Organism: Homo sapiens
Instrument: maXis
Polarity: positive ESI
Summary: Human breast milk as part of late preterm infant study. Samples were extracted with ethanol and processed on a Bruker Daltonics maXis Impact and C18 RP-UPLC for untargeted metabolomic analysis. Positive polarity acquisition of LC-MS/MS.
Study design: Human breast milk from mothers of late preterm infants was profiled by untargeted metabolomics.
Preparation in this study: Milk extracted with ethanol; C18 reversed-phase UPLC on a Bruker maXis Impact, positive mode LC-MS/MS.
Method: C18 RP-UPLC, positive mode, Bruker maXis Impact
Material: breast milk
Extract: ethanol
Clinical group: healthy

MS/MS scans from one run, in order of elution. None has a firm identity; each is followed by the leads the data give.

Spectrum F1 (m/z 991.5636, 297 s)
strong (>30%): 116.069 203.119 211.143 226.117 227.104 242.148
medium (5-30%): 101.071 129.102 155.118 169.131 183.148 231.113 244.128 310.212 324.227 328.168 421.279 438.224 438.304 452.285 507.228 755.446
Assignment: Low-mass fragments fit 155.118 C8H15N2O+, 129.102 C6H13N2O+, 116.069 C5H10NO2+, 101.071 C4H9N2O+. No formula scored well. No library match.

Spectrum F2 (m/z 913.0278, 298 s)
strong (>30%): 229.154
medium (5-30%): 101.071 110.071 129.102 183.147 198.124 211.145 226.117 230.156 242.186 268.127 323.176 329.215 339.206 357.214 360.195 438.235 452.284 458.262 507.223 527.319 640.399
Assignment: Low-mass fragments fit 101.071 C4H9N2O+. No formula scored well. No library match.

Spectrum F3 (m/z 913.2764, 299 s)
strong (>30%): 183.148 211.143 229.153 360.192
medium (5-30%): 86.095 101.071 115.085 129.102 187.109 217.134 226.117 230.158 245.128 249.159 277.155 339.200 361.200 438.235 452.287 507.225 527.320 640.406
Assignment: Low-mass fragments fit 115.085 C5H11N2O+, 101.071 C4H9N2O+, 86.095 C5H12N+. No formula scored well. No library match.

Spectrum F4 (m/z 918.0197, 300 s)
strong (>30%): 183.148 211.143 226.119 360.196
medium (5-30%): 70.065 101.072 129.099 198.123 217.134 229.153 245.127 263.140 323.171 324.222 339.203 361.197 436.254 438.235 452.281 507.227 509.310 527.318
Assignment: Low-mass fragments fit 70.065 C4H8N+. No formula scored well. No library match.

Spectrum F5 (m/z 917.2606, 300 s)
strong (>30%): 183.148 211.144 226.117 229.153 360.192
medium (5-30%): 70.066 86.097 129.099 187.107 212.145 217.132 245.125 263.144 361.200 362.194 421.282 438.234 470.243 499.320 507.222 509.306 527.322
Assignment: Low-mass fragments fit 86.097 C5H12N+, 70.066 C4H8N+. No formula scored well. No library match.

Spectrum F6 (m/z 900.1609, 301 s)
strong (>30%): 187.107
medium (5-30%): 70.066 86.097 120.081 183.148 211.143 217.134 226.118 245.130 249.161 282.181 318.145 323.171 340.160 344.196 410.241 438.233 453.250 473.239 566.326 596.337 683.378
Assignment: Low-mass fragments fit 120.081 C8H10N+, 86.097 C5H12N+. No formula scored well. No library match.

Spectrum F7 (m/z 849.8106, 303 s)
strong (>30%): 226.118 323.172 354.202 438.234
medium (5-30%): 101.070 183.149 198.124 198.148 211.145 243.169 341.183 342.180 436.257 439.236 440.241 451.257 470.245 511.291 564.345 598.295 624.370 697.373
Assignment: Low-mass fragments fit 101.070 C4H9N2O+. No formula scored well. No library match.

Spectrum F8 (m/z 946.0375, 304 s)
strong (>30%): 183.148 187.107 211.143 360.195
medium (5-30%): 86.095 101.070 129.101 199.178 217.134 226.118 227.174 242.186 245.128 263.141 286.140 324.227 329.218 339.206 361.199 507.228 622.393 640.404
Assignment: Low-mass fragments fit 101.070 C4H9N2O+, 86.095 C5H12N+. No formula scored well. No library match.

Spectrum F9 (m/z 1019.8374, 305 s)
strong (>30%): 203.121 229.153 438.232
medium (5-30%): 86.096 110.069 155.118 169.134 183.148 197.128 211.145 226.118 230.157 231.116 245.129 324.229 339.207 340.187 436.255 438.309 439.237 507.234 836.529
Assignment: Low-mass fragments fit 169.134 C9H17N2O+, 86.096 C5H12N+. No formula scored well. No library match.

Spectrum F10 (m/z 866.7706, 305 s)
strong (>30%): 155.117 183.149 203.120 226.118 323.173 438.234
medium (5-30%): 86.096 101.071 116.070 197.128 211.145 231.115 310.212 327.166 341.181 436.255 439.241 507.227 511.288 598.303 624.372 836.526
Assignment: Low-mass fragments fit 116.070 C5H10NO2+, 101.071 C4H9N2O+, 86.096 C5H12N+. No formula scored well. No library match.

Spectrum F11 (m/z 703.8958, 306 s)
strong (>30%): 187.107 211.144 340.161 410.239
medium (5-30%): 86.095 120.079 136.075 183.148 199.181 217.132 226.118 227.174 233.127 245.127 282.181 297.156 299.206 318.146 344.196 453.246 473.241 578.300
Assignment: Low-mass fragments fit 136.075 C8H10NO+, 86.095 C5H12N+. No formula scored well. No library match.

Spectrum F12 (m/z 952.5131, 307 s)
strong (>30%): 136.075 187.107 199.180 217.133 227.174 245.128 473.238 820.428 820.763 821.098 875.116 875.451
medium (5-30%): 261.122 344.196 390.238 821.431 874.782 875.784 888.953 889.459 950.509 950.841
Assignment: Best ion formula, uncertain: C47H70N9O12+. Estimated probability 0.66.
Peak assignments: 136.075: C8H10NO+ | 187.107: C8H15N2O3+ | 199.180: C11H23N2O+ | 217.133: C13H17N2O+ | 227.174: C12H23N2O2+ | 245.128: C14H17N2O2+ | 261.122: C14H17N2O3+ | 875.451: C46H63N6O11+ (CH7N3O lost)

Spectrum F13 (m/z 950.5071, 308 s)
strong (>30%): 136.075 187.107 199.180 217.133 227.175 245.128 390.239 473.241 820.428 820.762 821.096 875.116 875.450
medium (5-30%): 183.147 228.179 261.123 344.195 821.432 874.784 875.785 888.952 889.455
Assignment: No formula scored well. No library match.

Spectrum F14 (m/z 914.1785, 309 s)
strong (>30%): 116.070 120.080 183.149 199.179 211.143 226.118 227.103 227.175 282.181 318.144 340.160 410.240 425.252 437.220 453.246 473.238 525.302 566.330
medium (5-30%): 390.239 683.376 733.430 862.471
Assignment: Low-mass fragments fit 120.080 C8H10N+, 116.070 C5H10NO2+. No formula scored well. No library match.

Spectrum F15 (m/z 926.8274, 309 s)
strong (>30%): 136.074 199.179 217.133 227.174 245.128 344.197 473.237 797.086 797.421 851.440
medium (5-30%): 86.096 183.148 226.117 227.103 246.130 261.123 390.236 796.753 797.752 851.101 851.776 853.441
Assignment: Low-mass fragments fit 86.096 C5H12N+. No formula scored well. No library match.

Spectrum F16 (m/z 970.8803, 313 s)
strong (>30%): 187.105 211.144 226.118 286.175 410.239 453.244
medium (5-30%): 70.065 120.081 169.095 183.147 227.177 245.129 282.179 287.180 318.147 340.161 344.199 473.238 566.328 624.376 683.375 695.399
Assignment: Best ion formula, uncertain: C62H116NO6+.

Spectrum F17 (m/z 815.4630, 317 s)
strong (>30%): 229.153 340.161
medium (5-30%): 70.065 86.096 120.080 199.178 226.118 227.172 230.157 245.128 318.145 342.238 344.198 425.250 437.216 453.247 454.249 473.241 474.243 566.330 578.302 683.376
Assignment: Low-mass fragments fit 120.080 C8H10N+, 86.096 C5H12N+, 70.065 C4H8N+. No formula scored well. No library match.

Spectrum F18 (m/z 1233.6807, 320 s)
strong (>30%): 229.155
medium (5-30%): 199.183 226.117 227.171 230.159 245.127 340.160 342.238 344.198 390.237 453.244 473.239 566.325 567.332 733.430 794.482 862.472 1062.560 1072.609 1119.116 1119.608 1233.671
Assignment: No formula scored well. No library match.

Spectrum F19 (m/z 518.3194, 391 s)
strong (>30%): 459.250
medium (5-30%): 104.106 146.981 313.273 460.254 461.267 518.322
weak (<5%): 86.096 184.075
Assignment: Composition C24H50NNaO7P+; not identified further.

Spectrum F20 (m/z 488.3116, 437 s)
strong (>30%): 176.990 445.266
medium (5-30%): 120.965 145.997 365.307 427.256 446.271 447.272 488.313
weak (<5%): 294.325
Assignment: Likely the lipid LPE O-18:1 (C23H48NO6P, [M+Na]+). Estimated probability 0.72.
Peak assignments: 145.997: C2H6NNaO3P+ | 176.990: C3H7NaO5P+ | 427.256: C21H41NaO5P+ (C2H7NO lost) | 445.266: C21H43NaO6P+ (C2H5N lost) | 488.313: precursor

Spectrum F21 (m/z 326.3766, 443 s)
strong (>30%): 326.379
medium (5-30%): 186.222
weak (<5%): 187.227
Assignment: [M]+ of C22H48N: Didecyl-dimethylammonium, CCCCCCCCCC[N+](C)(C)CCCCCCCCCC, or an isomer much like it. Likely class: Organonitrogen compounds. Estimated probability 0.96.
Possible structures for C22H48N [M]+ (probability): 0.96 Didecyl-dimethylammonium, CCCCCCCCCC[N+](C)(C)CCCCCCCCCC | 0.04 something else
Peak assignments: 186.222: C12H28N+ (C10H20 lost) | 326.379: precursor

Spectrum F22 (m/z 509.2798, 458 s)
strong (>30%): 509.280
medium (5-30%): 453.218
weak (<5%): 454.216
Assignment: Best ion formula, uncertain: C29H43NaO4P+. Another ion of the same compound would help confirm this.
